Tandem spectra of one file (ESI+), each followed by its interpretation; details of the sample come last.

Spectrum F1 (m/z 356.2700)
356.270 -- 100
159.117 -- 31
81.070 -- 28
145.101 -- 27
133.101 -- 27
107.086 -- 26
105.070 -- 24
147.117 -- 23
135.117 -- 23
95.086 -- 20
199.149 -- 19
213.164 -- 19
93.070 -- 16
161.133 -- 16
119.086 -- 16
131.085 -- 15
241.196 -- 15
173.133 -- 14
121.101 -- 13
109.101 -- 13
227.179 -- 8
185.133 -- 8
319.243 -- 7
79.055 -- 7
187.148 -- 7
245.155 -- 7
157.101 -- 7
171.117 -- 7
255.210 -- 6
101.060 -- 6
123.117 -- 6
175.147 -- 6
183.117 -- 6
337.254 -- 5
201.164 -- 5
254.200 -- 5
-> By mass alone: 173.133 C13H17+, 171.117 C13H15+, 161.133 C12H17+, 159.117 C12H15+, 157.101 C12H13+, 147.117 C11H15+, 145.101 C11H13+, 135.117 C10H15+, 133.101 C10H13+, 131.085 C10H11+, 123.117 C9H15+, 121.101 C9H13+, 119.086 C9H11+, 109.101 C8H13+, 107.086 C8H11+, 105.070 C8H9+, 101.060 C5H9O2+, 95.086 C7H11+, 93.070 C7H9+, 81.070 C6H9+, 79.055 C6H7+. RT = 259 s

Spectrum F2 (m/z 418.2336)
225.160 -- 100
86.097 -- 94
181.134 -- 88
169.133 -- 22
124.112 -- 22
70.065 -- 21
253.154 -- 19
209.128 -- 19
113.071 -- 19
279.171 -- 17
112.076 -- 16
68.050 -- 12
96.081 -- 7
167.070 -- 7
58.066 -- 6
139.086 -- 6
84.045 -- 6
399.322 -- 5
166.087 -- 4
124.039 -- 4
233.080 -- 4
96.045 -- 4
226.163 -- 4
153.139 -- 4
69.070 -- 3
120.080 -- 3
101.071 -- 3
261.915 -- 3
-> Ranked ion formulas (unconfirmed): C22H32N3O5+ (97% of fragment height). Top candidate: [M+H]+ of C22H31N3O5. Assuming C22H32N3O5+: main product ions: 279.171 C15H23N2O3+, 253.154 C13H21N2O3+, 225.160 C12H21N2O2+, 209.128 C11H17N2O2+, 181.134 C10H17N2O+, 169.133 C9H17N2O+, 167.070 C9H11O3+, 166.087 C9H12NO2+, 139.086 C7H11N2O+, 124.112 C8H14N+, 124.039 C6H6NO2+, 113.071 C5H9N2O+, 112.076 C6H10NO+, 96.081 C6H10N+, 86.097 C5H12N+, 84.045 C4H6NO+, 70.065 C4H8N+, 68.050 C4H6N+, 58.066 C3H8N+. RT = 254 s

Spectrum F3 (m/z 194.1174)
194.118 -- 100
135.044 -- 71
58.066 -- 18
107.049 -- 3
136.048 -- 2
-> [M]+ of C11H16NO2; best candidate, uncertain: (4-carboxyphenyl)methyl-trimethylazanium, C[N+](C)(C)Cc1ccc(C(=O)O)cc1. Confidence 0.58. RT = 253 s.
Fragment ions: 58.066 = C3H8N+; 107.049 = C7H7O+; 135.044 = C8H7O2+; 194.118 = C11H16NO2+ precursor
Candidates for C11H16NO2 [M]+, with the chance of each: 0.58 (4-carboxyphenyl)methyl-trimethylazanium, C[N+](C)(C)Cc1ccc(C(=O)O)cc1; 0.06 (3-carboxyphenyl)methyl-trimethylazanium, C[N+](C)(C)Cc1cccc(C(=O)O)c1; 0.36 not listed

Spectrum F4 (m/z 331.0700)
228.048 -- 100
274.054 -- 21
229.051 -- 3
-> Ranked ion formulas (unconfirmed): C11H15N4O6S+ (56% of fragment height). RT = 254 s

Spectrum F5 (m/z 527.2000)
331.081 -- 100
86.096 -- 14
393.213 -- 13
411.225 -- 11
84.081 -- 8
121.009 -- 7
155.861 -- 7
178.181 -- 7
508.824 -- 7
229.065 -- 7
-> By mass alone: 86.096 C5H12N+, 84.081 C5H10N+. Ranked ion formulas (unconfirmed): C25H32N2NaO9+ (72% of fragment height). RT = 257 s

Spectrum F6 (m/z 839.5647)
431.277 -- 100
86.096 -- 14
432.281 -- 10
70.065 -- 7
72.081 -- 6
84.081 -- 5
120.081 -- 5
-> By mass alone: 86.096 C5H12N+, 72.081 C4H10N+, 70.065 C4H8N+. RT = 267 s

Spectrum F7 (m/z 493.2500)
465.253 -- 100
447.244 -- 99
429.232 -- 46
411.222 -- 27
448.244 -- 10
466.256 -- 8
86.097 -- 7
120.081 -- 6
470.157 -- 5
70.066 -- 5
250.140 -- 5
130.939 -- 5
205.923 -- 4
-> Mass differences fit CH2O2 to 447.244. By mass alone: 120.081 C8H10N+, 86.097 C5H12N+, 70.066 C4H8N+. RT = 266 s

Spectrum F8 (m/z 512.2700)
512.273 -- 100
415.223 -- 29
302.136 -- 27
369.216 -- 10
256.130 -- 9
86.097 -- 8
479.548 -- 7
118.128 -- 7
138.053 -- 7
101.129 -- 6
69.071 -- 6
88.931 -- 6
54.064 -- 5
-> Tentative composition C26H39N3NaO6+. A better scan would help confirm this. Confidence 0.60. RT = 267 s.
Fragment ions: 69.071 = C5H9+; 86.097 = C5H12N+; 138.053 = C5H9NNaO2+; 256.130 = C14H19NNaO2+; 302.136 = C15H21NNaO4+; 415.223 = C23H31N2O5+; 512.273 = C26H39N3NaO6+ precursor

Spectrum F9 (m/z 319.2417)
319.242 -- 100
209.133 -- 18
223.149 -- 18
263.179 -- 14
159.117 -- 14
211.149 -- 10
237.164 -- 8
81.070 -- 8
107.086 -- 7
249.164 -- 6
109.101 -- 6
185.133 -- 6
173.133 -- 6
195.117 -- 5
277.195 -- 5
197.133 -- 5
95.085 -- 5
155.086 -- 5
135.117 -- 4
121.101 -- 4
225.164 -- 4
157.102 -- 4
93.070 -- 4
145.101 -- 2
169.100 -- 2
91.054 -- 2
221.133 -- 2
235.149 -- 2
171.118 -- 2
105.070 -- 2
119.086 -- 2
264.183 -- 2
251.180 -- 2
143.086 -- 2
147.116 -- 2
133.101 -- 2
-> Tentative composition C24H31+. A better scan would help confirm this. Confidence 0.74. RT = 264 s.
Fragment ions: 81.070 = C6H9+; 91.054 = C7H7+; 93.070 = C7H9+; 95.085 = C7H11+; 105.070 = C8H9+; 107.086 = C8H11+; 109.101 = C8H13+; 119.086 = C9H11+; 121.101 = C9H13+; 133.101 = C10H13+; 135.117 = C10H15+; 143.086 = C11H11+; 145.101 = C11H13+; 147.116 = C11H15+; 155.086 = C12H11+; 157.102 = C12H13+; 159.117 = C12H15+; 169.100 = C13H13+; 171.118 = C13H15+; 173.133 = C13H17+; 185.133 = C14H17+; 195.117 = C15H15+; 197.133 = C15H17+; 209.133 = C16H17+; 211.149 = C16H19+; 221.133 = C17H17+; 223.149 = C17H19+; 225.164 = C17H21+; 235.149 = C18H19+; 237.164 = C18H21+; 249.164 = C19H21+; 251.180 = C19H23+; 263.179 = C20H23+; 277.195 = C21H25+; 319.242 = C24H31+ precursor

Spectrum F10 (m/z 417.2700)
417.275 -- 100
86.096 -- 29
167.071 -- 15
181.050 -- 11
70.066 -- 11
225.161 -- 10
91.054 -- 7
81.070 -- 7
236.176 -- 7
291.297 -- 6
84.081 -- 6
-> By mass alone: 167.071 C9H11O3+, 91.054 C7H7+, 86.096 C5H12N+, 84.081 C5H10N+, 81.070 C6H9+, 70.066 C4H8N+. Commonly read as 91.054 (benzyl or tropylium), 86.096 (leucine or isoleucine immonium), 84.081 (lysine or pipecolate immonium), though other structures fit. RT = 258 s

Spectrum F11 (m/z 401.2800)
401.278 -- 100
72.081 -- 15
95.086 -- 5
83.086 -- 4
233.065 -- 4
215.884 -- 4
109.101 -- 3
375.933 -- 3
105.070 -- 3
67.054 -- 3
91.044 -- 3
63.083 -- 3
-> Tentative composition C24H37N2O3+. Confidence 0.83. RT = 263 s.
Fragment ions: 67.054 = C5H7+; 72.081 = C4H10N+; 83.086 = C6H11+; 95.086 = C7H11+; 105.070 = C8H9+; 109.101 = C8H13+; 401.278 = C24H37N2O3+ precursor

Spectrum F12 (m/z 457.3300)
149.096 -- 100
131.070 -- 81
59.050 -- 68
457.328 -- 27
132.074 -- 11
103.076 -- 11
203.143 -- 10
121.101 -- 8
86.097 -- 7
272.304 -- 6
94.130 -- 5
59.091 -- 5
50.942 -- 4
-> Ranked ion formulas (unconfirmed): C29H45O4+ (71% of fragment height). Assuming C29H45O4+: peaks explained: 203.143 C14H19O+, 149.096 C10H13O+, 131.070 C6H11O3+, 121.101 C9H13+, 103.076 C5H11O2+, 59.050 C3H7O+. RT = 262 s

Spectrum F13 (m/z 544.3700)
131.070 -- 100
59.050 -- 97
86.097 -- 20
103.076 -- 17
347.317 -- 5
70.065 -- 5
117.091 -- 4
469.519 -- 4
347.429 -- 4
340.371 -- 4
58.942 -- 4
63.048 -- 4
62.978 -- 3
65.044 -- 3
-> By mass alone: 131.070 C6H11O3+, 103.076 C5H11O2+, 86.097 C5H12N+, 59.050 C3H7O+. Commonly read as 86.097 (leucine or isoleucine immonium), though other structures fit. Ranked ion formulas (unconfirmed): C25H54NO11+ (76% of fragment height). RT = 259 s

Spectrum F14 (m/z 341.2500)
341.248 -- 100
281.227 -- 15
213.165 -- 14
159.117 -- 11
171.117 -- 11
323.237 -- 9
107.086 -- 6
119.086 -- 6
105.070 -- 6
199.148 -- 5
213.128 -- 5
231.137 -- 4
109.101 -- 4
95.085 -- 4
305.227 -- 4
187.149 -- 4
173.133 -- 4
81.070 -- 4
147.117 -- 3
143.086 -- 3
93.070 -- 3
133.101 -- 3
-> By mass alone: 147.117 C11H15+, 133.101 C10H13+, 119.086 C9H11+, 109.101 C8H13+, 107.086 C8H11+, 105.070 C8H9+, 95.085 C7H11+, 93.070 C7H9+, 81.070 C6H9+. RT = 270 s

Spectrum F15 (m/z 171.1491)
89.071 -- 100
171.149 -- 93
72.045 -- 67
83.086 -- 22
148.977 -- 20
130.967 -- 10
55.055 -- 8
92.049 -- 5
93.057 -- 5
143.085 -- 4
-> [M+H]+ of C9H18N2O; best candidate, uncertain: 3-Cyclohexyl-1,1-dimethylurea, CN(C)C(=O)NC1CCCCC1. Confidence 0.58. RT = 264 s.
Fragment ions: 55.055 = C4H7+; 72.045 = C3H6NO+; 83.086 = C6H11+; 89.071 = C3H9N2O+; 92.049 = C6H6N+; 171.149 = C9H19N2O+ precursor
Candidates for C9H18N2O [M+H]+, with the chance of each: 0.58 3-Cyclohexyl-1,1-dimethylurea, CN(C)C(=O)NC1CCCCC1; 0.42 not listed

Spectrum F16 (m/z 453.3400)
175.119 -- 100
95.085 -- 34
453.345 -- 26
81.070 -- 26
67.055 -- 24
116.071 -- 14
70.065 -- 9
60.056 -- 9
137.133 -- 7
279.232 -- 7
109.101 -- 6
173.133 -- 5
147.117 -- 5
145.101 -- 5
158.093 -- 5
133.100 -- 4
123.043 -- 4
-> By mass alone: 173.133 C13H17+, 147.117 C11H15+, 137.133 C10H17+, 116.071 C5H10NO2+, 109.101 C8H13+, 95.085 C7H11+, 81.070 C6H9+, 70.065 C4H8N+, 67.055 C5H7+. RT = 265 s

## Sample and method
Source: Mus musculus
MS platform: Q Exactive
Study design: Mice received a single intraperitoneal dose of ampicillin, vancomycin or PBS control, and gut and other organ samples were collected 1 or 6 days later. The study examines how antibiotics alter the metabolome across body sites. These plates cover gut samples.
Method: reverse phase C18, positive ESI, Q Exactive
Extract: methanol-water (1:1)
Data set: ABX 3D Mouse Plates 1-16
Accession: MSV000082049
